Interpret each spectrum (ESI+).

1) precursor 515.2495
69.034 8 C4H5O+
81.034 8 C5H5O+
81.071 5 C6H9+
85.029 12 C4H5O2+
97.029 5 C5H5O2+
99.045 7 C5H7O2+
103.040 11 C4H7O3+
107.086 9 C8H11+
109.029 8 C6H5O2+
109.065 5 C7H9O+
117.034 9 C8H5O+
121.102 9 C9H13+
127.039 20 C6H7O3+
133.101 15 C10H13+
137.096 14 C9H13O+
145.029 27 C9H5O2+
145.049 6 C6H9O4+
149.096 5 C10H13O+
149.133 7 C11H17+
151.112 16 C10H15O+
165.128 37 C11H17O+
177.055 57 C10H9O3+
191.143 17 C13H19O+
209.154 100 C13H21O2+
303.087 7
Call: Likely formula C25H38O11 ([M+H]+, ion C25H39O11+). (p = 0.83). Collision energy 27.5.
Candidates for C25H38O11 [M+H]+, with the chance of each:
- CC1=CC(=O)CC(C)(C)C1C=CC(C)OC1OC(CO)C(O)C(OC(=O)CC(C)(O)CC(=O)O)C1O (in silico): 0.06
- CC1=CC(=O)CC(C)(C)C1C=CC(C)OC1OC(COC(=O)CC(C)(O)CC(=O)O)C(O)C(O)C1O (in silico): 0.05
- not listed: 0.89

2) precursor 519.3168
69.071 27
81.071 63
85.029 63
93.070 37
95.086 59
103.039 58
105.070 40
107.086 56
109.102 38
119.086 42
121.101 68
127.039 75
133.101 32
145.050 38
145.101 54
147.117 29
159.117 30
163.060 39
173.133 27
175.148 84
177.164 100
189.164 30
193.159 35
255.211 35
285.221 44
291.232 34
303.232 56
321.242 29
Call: Small ions: 173.133 C13H17+, 159.117 C12H15+, 145.101 C11H13+, 133.101 C10H13+, 127.039 C6H7O3+, 121.101 C9H13+, 119.086 C9H11+, 109.102 C8H13+, 107.086 C8H11+, 105.070 C8H9+, 103.039 C4H7O3+, 95.086 C7H11+, 93.070 C7H9+, 85.029 C4H5O2+, 81.071 C6H9+. Collision energy 27.5.

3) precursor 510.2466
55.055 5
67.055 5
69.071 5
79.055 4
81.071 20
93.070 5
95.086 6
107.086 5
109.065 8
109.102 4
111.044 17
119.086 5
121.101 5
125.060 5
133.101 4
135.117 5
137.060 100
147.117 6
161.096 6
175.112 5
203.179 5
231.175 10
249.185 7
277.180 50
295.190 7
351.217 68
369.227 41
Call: Small ions: 147.117 C11H15+, 135.117 C10H15+, 125.060 C7H9O2+, 111.044 C6H7O2+, 109.065 C7H9O+, 95.086 C7H11+, 93.070 C7H9+, 81.071 C6H9+. Collision energy 27.5.

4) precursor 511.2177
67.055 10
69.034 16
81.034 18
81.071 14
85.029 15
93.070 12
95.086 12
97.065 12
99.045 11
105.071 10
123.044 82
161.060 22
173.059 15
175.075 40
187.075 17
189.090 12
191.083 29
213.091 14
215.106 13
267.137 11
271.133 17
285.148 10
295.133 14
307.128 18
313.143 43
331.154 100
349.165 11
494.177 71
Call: Ion formula C25H35O11+; adduct and structure open. Collision energy 27.5.

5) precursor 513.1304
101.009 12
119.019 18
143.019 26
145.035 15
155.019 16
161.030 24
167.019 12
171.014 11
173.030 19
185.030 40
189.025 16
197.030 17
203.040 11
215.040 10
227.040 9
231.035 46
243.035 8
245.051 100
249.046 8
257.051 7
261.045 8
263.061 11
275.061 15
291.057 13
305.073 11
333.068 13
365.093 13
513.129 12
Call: Neutral losses: C6H12O6 to 333.068, C12H20O10 to 189.025. Collision energy 27.5.

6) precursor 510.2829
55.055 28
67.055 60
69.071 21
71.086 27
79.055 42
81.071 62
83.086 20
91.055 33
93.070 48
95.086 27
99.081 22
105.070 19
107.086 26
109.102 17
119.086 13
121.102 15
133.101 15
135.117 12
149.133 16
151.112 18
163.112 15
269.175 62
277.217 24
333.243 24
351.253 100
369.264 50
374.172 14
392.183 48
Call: Neutral losses: C2H8NO4P to 369.264. Small ions: 163.112 C11H15O+, 151.112 C10H15O+, 149.133 C11H17+, 135.117 C10H15+, 133.101 C10H13+, 121.102 C9H13+, 119.086 C9H11+, 109.102 C8H13+, 107.086 C8H11+, 105.070 C8H9+, 99.081 C6H11O+, 95.086 C7H11+, 93.070 C7H9+, 91.055 C7H7+, 83.086 C6H11+, 81.071 C6H9+, 79.055 C6H7+. Often a marker: 91.055 (benzyl or tropylium); isomers are possible. Collision energy 27.5.

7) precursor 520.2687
55.055 6 C4H7+
60.045 9 C2H6NO+
60.082 12 C3H10N+
67.055 21 C5H7+
69.071 5 C5H9+
71.074 5
79.055 14 C6H7+
81.071 19 C6H9+
86.097 43 C5H12N+
87.100 13
88.040 46 C3H6NO2+
91.055 6 C7H7+
93.071 14 C7H9+
95.086 13 C7H11+
98.985 28 H4O4P+
104.108 24 C5H14NO+
105.111 8
106.050 22 C3H8NO3+
107.086 9 C8H11+
109.102 8 C8H13+
121.102 5 C9H13+
125.000 30 C2H6O4P+
155.011 7 C3H8O5P+
184.074 100 C5H15NO4P+
185.077 37
186.078 25
261.222 12 C18H29O+
335.258 46
Call: Tentatively the lipid LPS 18:3 (C24H42NO9P, [M+H]+). (p = 0.56). Collision energy 27.5.

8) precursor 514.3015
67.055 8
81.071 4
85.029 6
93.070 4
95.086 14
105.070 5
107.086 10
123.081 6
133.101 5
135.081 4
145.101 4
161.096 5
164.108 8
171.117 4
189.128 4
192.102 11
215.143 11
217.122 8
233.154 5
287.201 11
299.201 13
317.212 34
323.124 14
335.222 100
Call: Likely formula C26H40O9 ([M+NH4]+, ion C26H44NO9+). Collision energy 27.5.

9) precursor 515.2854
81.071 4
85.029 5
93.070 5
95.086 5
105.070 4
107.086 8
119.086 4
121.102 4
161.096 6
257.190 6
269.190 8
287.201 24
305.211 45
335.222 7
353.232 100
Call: Likely formula C26H42O10 ([M+H]+, ion C26H43O10+). Collision energy 27.5.

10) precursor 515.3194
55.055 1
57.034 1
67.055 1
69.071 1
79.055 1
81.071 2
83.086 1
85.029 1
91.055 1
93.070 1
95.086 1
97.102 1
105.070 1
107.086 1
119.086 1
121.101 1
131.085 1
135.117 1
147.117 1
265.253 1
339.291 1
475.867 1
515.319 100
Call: Small ions: 147.117 C11H15+, 135.117 C10H15+, 131.085 C10H11+, 121.101 C9H13+, 119.086 C9H11+, 107.086 C8H11+, 105.070 C8H9+, 97.102 C7H13+, 95.086 C7H11+, 93.070 C7H9+, 91.055 C7H7+, 85.029 C4H5O2+, 83.086 C6H11+, 81.071 C6H9+, 79.055 C6H7+, 69.071 C5H9+, 67.055 C5H7+, 57.034 C3H5O+. Often a marker: 91.055 (benzyl or tropylium); isomers are possible. Candidate ion formulas, none certain: C31H47O4S+ 0.27; C25H48NaO9+ 0.09. Collision energy 27.5.

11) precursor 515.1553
89.039 6 C7H5+
109.029 5 C6H5O2+
117.034 18 C8H5O+
127.039 5 C6H7O3+
145.029 47 C9H5O2+
149.060 6 C9H9O2+
177.055 100 C10H9O3+
303.086 12
Call: Tentative composition C26H27O11+. Class: Cinnamic acids and derivatives. (p = 0.90). Collision energy 27.5.
Candidates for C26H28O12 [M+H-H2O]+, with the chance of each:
- COc1cc(C=CC(=O)OC2C(O)C(O)C(O)C(OC(=O)C=Cc3ccc(O)c(OC)c3)C2O)ccc1O: 0.09
- COc1cc(C=CC(=O)OC2C(O)C(O)C(OC(=O)C=Cc3ccc(O)c(OC)c3)C(O)C2O)ccc1O: 0.06
- not listed: 0.85

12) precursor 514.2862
57.034 5 C3H5O+
67.055 9 C5H7+
79.055 7 C6H7+
81.034 85 C5H5O+
81.070 7 C6H9+
83.050 5 C5H7O+
83.086 23 C6H11+
91.055 9 C7H7+
93.070 4 C7H9+
95.050 28 C6H7O+
105.070 8 C8H9+
107.050 6 C7H7O+
111.081 10 C7H11O+
119.086 8 C9H11+
129.070 7 C10H9+
131.086 7 C10H11+
147.117 8 C11H15+
149.096 6 C10H13O+
157.101 12 C12H13+
175.112 12 C12H15O+
193.123 75 C12H17O2+
211.133 7 C12H19O3+
267.159 51 C15H23O4+
285.170 100
309.170 14
373.139 10
429.214 6 C21H33O9+ loss of CH11NO3
Call: Likely formula C22H40O12 ([M+NH4]+, ion C22H44NO12+). (p = 0.80). Collision energy 27.5.

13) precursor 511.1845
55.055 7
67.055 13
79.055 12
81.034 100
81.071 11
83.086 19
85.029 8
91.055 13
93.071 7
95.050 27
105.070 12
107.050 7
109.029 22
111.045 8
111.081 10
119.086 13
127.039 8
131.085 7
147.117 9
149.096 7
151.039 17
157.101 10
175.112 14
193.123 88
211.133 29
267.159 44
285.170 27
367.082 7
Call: Candidate ion formulas, none certain: C21H35O12S+ 0.58. Top candidate: [M+H]+ of C21H34O12S. Assuming C21H35O12S+: assigned ions: 267.159 C15H23O4+, 211.133 C12H19O3+, 193.123 C12H17O2+, 175.112 C12H15O+, 157.101 C12H13+, 151.039 C8H7O3+, 149.096 C10H13O+, 147.117 C11H15+, 131.085 C10H11+, 127.039 C6H7O3+, 119.086 C9H11+, 111.081 C7H11O+, 111.045 C6H7O2+, 109.029 C6H5O2+, 107.050 C7H7O+, 105.070 C8H9+, 95.050 C6H7O+, 93.071 C7H9+, 91.055 C7H7+, 85.029 C4H5O2+, 83.086 C6H11+, 81.071 C6H9+, 81.034 C5H5O+, 79.055 C6H7+, 67.055 C5H7+, 55.055 C4H7+. Collision energy 27.5.

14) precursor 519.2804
69.071 23 C5H9+
81.071 35 C6H9+
85.029 62 C4H5O2+
93.071 26 C7H9+
95.086 55 C7H11+
99.045 31 C5H7O2+
103.039 67 C4H7O3+
105.070 26 C8H9+
107.086 40 C8H11+
109.102 25 C8H13+
119.086 26 C9H11+
121.102 53 C9H13+
127.039 70 C6H7O3+
133.101 20 C10H13+
145.050 43 C6H9O4+
145.101 30 C11H13+
147.117 18 C11H15+
163.060 37 C6H11O5+
175.148 50 C13H19+
177.164 100 C13H21+
193.159 21 C13H21O+
195.175 19 C13H23O+
213.185 24 C13H25O2+
255.210 25
273.221 18
285.221 27 C20H29O+
291.232 23 C19H31O2+
303.231 37
Call: Tentative composition C25H43O11+. (p = 0.82). Collision energy 27.5.

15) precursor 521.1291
69.034 9 C4H5O+
81.034 13 C5H5O+
85.029 6 C4H5O2+
97.029 5 C5H5O2+
109.029 10 C6H5O2+
127.039 9 C6H7O3+
153.018 6 C7H5O4+
187.060 7 C8H11O5+
302.042 10
317.066 100 C16H13O7+
Call: Likely formula C24H24O13 ([M+H]+, ion C24H25O13+). Class: Flavonoids. (p = 0.99). Collision energy 27.5.
Candidates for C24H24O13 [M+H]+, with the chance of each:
- isorhamnetin 3-(6''-acetylgalactoside), COc1cc(-c2oc3cc(O)cc(O)c3c(=O)c2OC2OC(COC(C)=O)C(O)C(O)C2O)ccc1O: 0.15
- not listed: 0.85

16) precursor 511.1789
55.055 1 C4H7+
69.034 1 C4H5O+
81.034 1 C5H5O+
85.029 1 C4H5O2+
91.055 2 C7H7+
95.050 1 C6H7O+
99.045 1 C5H7O2+
105.070 4 C8H9+
107.086 1 C8H11+
119.086 2 C9H11+
121.102 1 C9H13+
127.039 2 C6H7O3+
159.117 2 C12H15+
245.064 5 C8H14NaO7+
245.114 3
263.126 2 C13H20NaO4+
289.053 17 C9H14NaO9+
337.071 2
349.152 1
407.168 1 C19H28NaO8+ loss of C3H4O4
425.180 3 C19H30NaO9+ loss of C3H2O3
449.178 5 C21H30NaO9+ loss of CH2O3
467.190 10 C21H32NaO10+ loss of CO2
493.168 28 C22H30NaO11+ loss of H2O
511.179 100 precursor
Call: Tentative composition C22H32NaO12+. (p = 0.83). Collision energy 27.5.

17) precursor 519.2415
69.071 1 C5H9+
81.071 1 C6H9+
84.045 1
85.029 1 C4H5O2+
93.070 1 C7H9+
95.050 1 C6H7O+
95.086 1 C7H11+
109.029 1 C6H5O2+
109.102 1 C8H13+
119.086 1 C9H11+
121.102 1 C9H13+
127.039 1 C6H7O3+
163.039 1 C9H7O3+
299.063 1 C9H15O11+
357.188 4
459.222 1 C20H36NaO10+ loss of C2H4O2
487.216 1 C21H36NaO11+ loss of CH4O
519.242 100 precursor
Call: Tentative composition C22H40NaO12+. (p = 0.78). Collision energy 27.5.
Candidates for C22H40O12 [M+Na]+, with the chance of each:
- CCCCCCCCCC(=O)OCC1OC(OC2(CO)OC(CO)C(O)C2O)C(O)C(O)C1O: 0.11
- CCCCCCCCCC(=O)OCC1OC(OC2OC(CO)C(O)C(O)C2O)C(O)C(O)C1O: 0.04
- CC(C)CCCCCCC(=O)OCC1OC(OC2OC(CO)C(O)C(O)C2O)C(O)C(O)C1O: 0.04
- not listed: 0.81

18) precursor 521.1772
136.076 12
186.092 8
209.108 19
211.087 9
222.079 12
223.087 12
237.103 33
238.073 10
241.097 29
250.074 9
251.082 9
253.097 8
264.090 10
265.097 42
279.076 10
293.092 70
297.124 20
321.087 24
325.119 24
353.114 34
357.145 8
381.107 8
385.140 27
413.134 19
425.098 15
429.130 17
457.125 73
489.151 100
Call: Small ions: 136.076 C8H10NO+. Candidate ion formulas, none certain: C24H29N2O11+ 0.45. Collision energy 27.5.

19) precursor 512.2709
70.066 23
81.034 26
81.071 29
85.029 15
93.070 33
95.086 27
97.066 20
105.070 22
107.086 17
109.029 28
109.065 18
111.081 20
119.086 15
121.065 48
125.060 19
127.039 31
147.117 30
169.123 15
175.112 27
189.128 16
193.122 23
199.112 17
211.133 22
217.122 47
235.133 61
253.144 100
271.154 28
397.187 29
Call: Candidate ion formulas, none certain: C22H42NO12+ 0.70. Assuming C22H42NO12+: main product ions: 397.187 C20H29O8+, 271.154 C14H23O5+, 253.144 C14H21O4+, 235.133 C14H19O3+, 217.122 C14H17O2+, 211.133 C12H19O3+, 199.112 C14H15O+, 193.122 C12H17O2+, 189.128 C13H17O+, 175.112 C12H15O+, 169.123 C10H17O2+, 147.117 C11H15+, 127.039 C6H7O3+, 125.060 C7H9O2+, 121.065 C8H9O+, 119.086 C9H11+, 111.081 C7H11O+, 109.065 C7H9O+, 109.029 C6H5O2+, 107.086 C8H11+, 105.070 C8H9+, 97.066 C6H9O+, 95.086 C7H11+, 93.070 C7H9+, 85.029 C4H5O2+, 81.071 C6H9+, 81.034 C5H5O+. Collision energy 27.5.

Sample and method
Organism listed for the study: Canna indica
Instrument: Q Exactive
Study: Reference metabolome of Canna indica, several tissues, redundant spectra removed
